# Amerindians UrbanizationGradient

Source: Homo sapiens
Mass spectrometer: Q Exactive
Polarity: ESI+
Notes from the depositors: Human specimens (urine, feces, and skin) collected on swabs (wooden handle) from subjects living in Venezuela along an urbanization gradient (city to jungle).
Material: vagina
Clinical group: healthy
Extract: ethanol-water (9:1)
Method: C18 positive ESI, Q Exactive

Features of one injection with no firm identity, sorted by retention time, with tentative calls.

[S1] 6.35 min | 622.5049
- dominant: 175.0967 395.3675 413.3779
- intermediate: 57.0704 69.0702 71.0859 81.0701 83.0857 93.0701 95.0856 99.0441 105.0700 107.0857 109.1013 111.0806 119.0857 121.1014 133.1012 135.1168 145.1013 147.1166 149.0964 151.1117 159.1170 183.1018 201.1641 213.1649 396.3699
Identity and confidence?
Tentative composition C37H68NO6+. Another ion of the same compound would help confirm this. (p = 0.50).
Assigned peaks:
  m/z 57.0704 C4H9+
  m/z 69.0702 C5H9+
  m/z 71.0859 C5H11+
  m/z 81.0701 C6H9+
  m/z 83.0857 C6H11+
  m/z 93.0701 C7H9+
  m/z 95.0856 C7H11+
  m/z 99.0441 C5H7O2+
  m/z 105.0700 C8H9+
  m/z 107.0857 C8H11+
  m/z 109.1013 C8H13+
  m/z 111.0806 C7H11O+
  m/z 119.0857 C9H11+
  m/z 135.1168 C10H15+
  m/z 145.1013 C11H13+
  m/z 147.1166 C11H15+
  m/z 151.1117 C10H15O+
  m/z 159.1170 C12H15+
  m/z 175.0967 C8H15O4+
  m/z 183.1018 C10H15O3+
  m/z 201.1641 C15H21+
  m/z 213.1649 C16H21+
  m/z 413.3779 C29H49O+

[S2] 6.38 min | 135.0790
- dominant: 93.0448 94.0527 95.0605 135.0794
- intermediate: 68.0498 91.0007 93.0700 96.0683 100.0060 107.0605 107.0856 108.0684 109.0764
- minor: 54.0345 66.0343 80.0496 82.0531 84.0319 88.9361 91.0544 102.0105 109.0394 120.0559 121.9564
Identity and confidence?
Losses from the precursor: HCN to 108.0684. Small ions: 120.0559 C6H6N3+, 107.0856 C8H11+, 107.0605 C6H7N2+, 95.0605 C5H7N2+, 93.0700 C7H9+, 93.0448 C5H5N2+, 68.0498 C4H6N+. No confident formula. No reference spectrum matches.

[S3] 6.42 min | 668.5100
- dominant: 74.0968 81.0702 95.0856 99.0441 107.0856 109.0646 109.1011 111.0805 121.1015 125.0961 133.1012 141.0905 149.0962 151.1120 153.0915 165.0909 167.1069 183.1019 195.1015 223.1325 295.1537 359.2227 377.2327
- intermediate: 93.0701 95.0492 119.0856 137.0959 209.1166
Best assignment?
Tentative composition C38H70NO8+. (p = 0.78).
Assigned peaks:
  m/z 81.0702 C6H9+
  m/z 93.0701 C7H9+
  m/z 95.0492 C6H7O+
  m/z 95.0856 C7H11+
  m/z 99.0441 C5H7O2+
  m/z 107.0856 C8H11+
  m/z 109.0646 C7H9O+
  m/z 109.1011 C8H13+
  m/z 111.0805 C7H11O+
  m/z 119.0856 C9H11+
  m/z 137.0959 C9H13O+
  m/z 141.0905 C8H13O2+
  m/z 151.1120 C10H15O+
  m/z 153.0915 C9H13O2+
  m/z 165.0909 C10H13O2+
  m/z 167.1069 C10H15O2+
  m/z 183.1019 C10H15O3+
  m/z 195.1015 C11H15O3+
  m/z 209.1166 C12H17O3+
  m/z 223.1325 C13H19O3+
  m/z 295.1537 C16H23O5+
  m/z 359.2227 C22H31O4+

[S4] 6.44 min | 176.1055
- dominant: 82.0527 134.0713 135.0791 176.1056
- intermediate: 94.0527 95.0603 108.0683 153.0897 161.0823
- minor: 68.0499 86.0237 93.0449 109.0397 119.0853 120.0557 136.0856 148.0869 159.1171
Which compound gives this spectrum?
Small ions: 161.0823 C8H9N4+, 134.0713 C7H8N3+. No confident formula. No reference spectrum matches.

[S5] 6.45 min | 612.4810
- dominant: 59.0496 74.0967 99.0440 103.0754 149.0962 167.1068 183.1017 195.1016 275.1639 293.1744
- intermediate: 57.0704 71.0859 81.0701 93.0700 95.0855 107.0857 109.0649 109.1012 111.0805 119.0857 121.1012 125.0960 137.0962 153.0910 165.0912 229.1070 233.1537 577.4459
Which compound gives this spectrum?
Tentative composition C35H66NO7+. (p = 0.58).
Assigned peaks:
  m/z 57.0704 C4H9+
  m/z 59.0496 C3H7O+
  m/z 71.0859 C5H11+
  m/z 81.0701 C6H9+
  m/z 93.0700 C7H9+
  m/z 95.0855 C7H11+
  m/z 99.0440 C5H7O2+
  m/z 103.0754 C5H11O2+
  m/z 107.0857 C8H11+
  m/z 109.0649 C7H9O+
  m/z 109.1012 C8H13+
  m/z 111.0805 C7H11O+
  m/z 119.0857 C9H11+
  m/z 137.0962 C9H13O+
  m/z 153.0910 C9H13O2+
  m/z 165.0912 C10H13O2+
  m/z 167.1068 C10H15O2+
  m/z 183.1017 C10H15O3+
  m/z 195.1016 C11H15O3+
  m/z 229.1070 C11H17O5+
  m/z 233.1537 C15H21O2+
  m/z 275.1639 C17H23O3+
  m/z 293.1744 C17H25O4+
  m/z 577.4459 C35H61O6+

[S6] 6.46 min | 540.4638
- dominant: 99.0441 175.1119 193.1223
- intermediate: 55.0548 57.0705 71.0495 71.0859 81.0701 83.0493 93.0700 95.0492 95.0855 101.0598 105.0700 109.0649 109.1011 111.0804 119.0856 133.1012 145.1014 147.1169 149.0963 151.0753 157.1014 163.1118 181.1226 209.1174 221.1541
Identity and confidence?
Candidate ion formulas, none certain: C32H62NO5+ (100% of fragment height). If right, neutral C32H58O5, [M+NH4]+. If C32H62NO5+: fragment formulas: 221.1541 C14H21O2+, 209.1174 C12H17O3+, 193.1223 C12H17O2+, 181.1226 C11H17O2+, 175.1119 C12H15O+, 163.1118 C11H15O+, 157.1014 C12H13+, 151.0753 C9H11O2+, 147.1169 C11H15+, 145.1014 C11H13+, 119.0856 C9H11+, 111.0804 C7H11O+, 109.1011 C8H13+, 109.0649 C7H9O+, 105.0700 C8H9+, 101.0598 C5H9O2+, 99.0441 C5H7O2+, 95.0855 C7H11+, 95.0492 C6H7O+, 93.0700 C7H9+, 83.0493 C5H7O+, 81.0701 C6H9+, 71.0859 C5H11+, 71.0495 C4H7O+, 57.0705 C4H9+, 55.0548 C4H7+. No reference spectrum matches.

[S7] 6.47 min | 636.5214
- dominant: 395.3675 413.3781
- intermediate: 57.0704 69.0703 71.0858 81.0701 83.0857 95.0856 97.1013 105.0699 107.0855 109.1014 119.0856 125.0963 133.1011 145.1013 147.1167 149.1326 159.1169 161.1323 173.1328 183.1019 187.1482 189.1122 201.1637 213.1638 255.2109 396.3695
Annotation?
Tentative composition C38H70NO6+. (p = 0.81).
Assigned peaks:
  m/z 57.0704 C4H9+
  m/z 69.0703 C5H9+
  m/z 71.0858 C5H11+
  m/z 81.0701 C6H9+
  m/z 83.0857 C6H11+
  m/z 95.0856 C7H11+
  m/z 97.1013 C7H13+
  m/z 105.0699 C8H9+
  m/z 107.0855 C8H11+
  m/z 109.1014 C8H13+
  m/z 119.0856 C9H11+
  m/z 145.1013 C11H13+
  m/z 147.1167 C11H15+
  m/z 149.1326 C11H17+
  m/z 159.1169 C12H15+
  m/z 161.1323 C12H17+
  m/z 173.1328 C13H17+
  m/z 183.1019 C10H15O3+
  m/z 187.1482 C14H19+
  m/z 189.1122 C9H17O4+
  m/z 201.1637 C15H21+
  m/z 213.1638 C16H21+
  m/z 255.2109 C19H27+
  m/z 413.3781 C29H49O+

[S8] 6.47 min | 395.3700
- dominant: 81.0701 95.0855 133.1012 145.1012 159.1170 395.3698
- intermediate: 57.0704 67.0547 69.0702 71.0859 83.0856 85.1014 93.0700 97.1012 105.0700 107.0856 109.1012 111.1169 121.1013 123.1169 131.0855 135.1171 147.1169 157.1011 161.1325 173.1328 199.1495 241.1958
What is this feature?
Small ions: 173.1328 C13H17+, 161.1325 C12H17+, 159.1170 C12H15+, 157.1011 C12H13+, 147.1169 C11H15+, 145.1012 C11H13+, 135.1171 C10H15+, 131.0855 C10H11+, 123.1169 C9H15+, 111.1169 C8H15+, 109.1012 C8H13+, 107.0856 C8H11+, 105.0700 C8H9+, 97.1012 C7H13+, 95.0855 C7H11+, 93.0700 C7H9+, 85.1014 C6H13+, 83.0856 C6H11+, 81.0701 C6H9+, 71.0859 C5H11+, 69.0702 C5H9+, 67.0547 C5H7+, 57.0704 C4H9+. Candidate ion formulas, none certain: C26H51S+ (100% of fragment height). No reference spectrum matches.

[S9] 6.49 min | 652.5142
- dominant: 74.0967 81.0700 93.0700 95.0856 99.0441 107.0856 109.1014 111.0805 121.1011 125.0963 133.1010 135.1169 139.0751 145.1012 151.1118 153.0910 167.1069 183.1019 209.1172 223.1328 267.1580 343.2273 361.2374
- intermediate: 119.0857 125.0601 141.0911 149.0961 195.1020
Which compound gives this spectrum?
Tentative composition C38H70NO7+. (p = 0.72).
Assigned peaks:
  m/z 81.0700 C6H9+
  m/z 93.0700 C7H9+
  m/z 95.0856 C7H11+
  m/z 99.0441 C5H7O2+
  m/z 107.0856 C8H11+
  m/z 109.1014 C8H13+
  m/z 111.0805 C7H11O+
  m/z 119.0857 C9H11+
  m/z 125.0601 C7H9O2+
  m/z 135.1169 C10H15+
  m/z 139.0751 C8H11O2+
  m/z 141.0911 C8H13O2+
  m/z 145.1012 C11H13+
  m/z 151.1118 C10H15O+
  m/z 153.0910 C9H13O2+
  m/z 167.1069 C10H15O2+
  m/z 183.1019 C10H15O3+
  m/z 195.1020 C11H15O3+
  m/z 209.1172 C12H17O3+
  m/z 223.1328 C13H19O3+
  m/z 343.2273 C22H31O3+

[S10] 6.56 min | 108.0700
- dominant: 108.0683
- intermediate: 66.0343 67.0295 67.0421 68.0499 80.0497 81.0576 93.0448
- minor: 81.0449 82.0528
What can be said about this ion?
Small ions: 93.0448 C5H5N2+, 81.0449 C4H5N2+, 80.0497 C5H6N+, 68.0499 C4H6N+, 67.0295 C3H3N2+, 66.0343 C4H4N+. No confident formula. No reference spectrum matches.

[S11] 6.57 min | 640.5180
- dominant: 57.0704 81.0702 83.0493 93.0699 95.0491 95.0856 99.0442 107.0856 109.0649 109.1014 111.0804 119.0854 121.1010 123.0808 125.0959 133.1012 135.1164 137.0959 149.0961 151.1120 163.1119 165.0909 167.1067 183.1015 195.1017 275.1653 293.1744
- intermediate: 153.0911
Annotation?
Ion C37H70NO7+, likely [M+NH4]+ of C37H66O7; structure open. A better scan would help confirm this. (p = 0.80).
Assigned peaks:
  m/z 57.0704 C4H9+
  m/z 81.0702 C6H9+
  m/z 83.0493 C5H7O+
  m/z 93.0699 C7H9+
  m/z 95.0491 C6H7O+
  m/z 95.0856 C7H11+
  m/z 99.0442 C5H7O2+
  m/z 107.0856 C8H11+
  m/z 109.0649 C7H9O+
  m/z 109.1014 C8H13+
  m/z 111.0804 C7H11O+
  m/z 119.0854 C9H11+
  m/z 135.1164 C10H15+
  m/z 137.0959 C9H13O+
  m/z 151.1120 C10H15O+
  m/z 153.0911 C9H13O2+
  m/z 163.1119 C11H15O+
  m/z 165.0909 C10H13O2+
  m/z 167.1067 C10H15O2+
  m/z 183.1015 C10H15O3+
  m/z 195.1017 C11H15O3+
  m/z 275.1653 C17H23O3+
  m/z 293.1744 C17H25O4+

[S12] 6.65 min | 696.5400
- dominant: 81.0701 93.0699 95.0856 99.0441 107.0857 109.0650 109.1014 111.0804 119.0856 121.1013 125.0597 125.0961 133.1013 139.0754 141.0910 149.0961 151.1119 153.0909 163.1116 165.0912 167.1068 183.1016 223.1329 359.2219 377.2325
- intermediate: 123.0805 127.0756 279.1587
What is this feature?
Candidate ion formulas, none certain: C40H74NO8+ (100% of fragment height). If right, neutral C40H73NO8, [M+H]+. If C40H74NO8+: peaks explained: 377.2325 C22H33O5+, 359.2219 C22H31O4+, 279.1587 C16H23O4+, 223.1329 C13H19O3+, 183.1016 C10H15O3+, 167.1068 C10H15O2+, 165.0912 C10H13O2+, 163.1116 C11H15O+, 153.0909 C9H13O2+, 151.1119 C10H15O+, 141.0910 C8H13O2+, 139.0754 C8H11O2+, 127.0756 C7H11O2+, 125.0597 C7H9O2+, 119.0856 C9H11+, 111.0804 C7H11O+, 109.1014 C8H13+, 109.0650 C7H9O+, 107.0857 C8H11+, 99.0441 C5H7O2+, 95.0856 C7H11+, 93.0699 C7H9+, 81.0701 C6H9+. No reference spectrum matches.

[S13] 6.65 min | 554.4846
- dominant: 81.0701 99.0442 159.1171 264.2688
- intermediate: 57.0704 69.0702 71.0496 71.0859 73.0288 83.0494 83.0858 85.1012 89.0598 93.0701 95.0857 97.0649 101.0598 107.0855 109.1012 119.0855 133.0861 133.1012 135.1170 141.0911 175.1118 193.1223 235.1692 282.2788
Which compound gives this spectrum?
Small ions: 159.1171 C12H15+, 141.0911 C8H13O2+, 135.1170 C10H15+, 119.0855 C9H11+, 109.1012 C8H13+, 107.0855 C8H11+, 101.0598 C5H9O2+, 99.0442 C5H7O2+, 97.0649 C6H9O+, 95.0857 C7H11+, 93.0701 C7H9+, 89.0598 C4H9O2+, 85.1012 C6H13+, 83.0858 C6H11+, 83.0494 C5H7O+, 81.0701 C6H9+, 73.0288 C3H5O2+, 71.0859 C5H11+, 71.0496 C4H7O+, 69.0702 C5H9+, 57.0704 C4H9+. Commonly read as 89.0598 (polyethylene glycol unit), though other structures fit. No confident formula. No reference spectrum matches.

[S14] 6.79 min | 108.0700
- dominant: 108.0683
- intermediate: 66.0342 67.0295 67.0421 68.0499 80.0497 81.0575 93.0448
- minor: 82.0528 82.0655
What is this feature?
Small ions: 93.0448 C5H5N2+, 80.0497 C5H6N+, 68.0499 C4H6N+, 67.0295 C3H3N2+, 66.0342 C4H4N+. No confident formula. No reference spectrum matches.

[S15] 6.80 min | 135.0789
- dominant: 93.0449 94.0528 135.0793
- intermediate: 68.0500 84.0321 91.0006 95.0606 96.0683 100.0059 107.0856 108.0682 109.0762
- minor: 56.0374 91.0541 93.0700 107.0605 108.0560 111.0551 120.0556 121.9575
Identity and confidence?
Losses from the precursor: HCN to 108.0682. Small ions: 107.0856 C8H11+, 95.0606 C5H7N2+, 93.0449 C5H5N2+, 68.0500 C4H6N+. No confident formula. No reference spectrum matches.
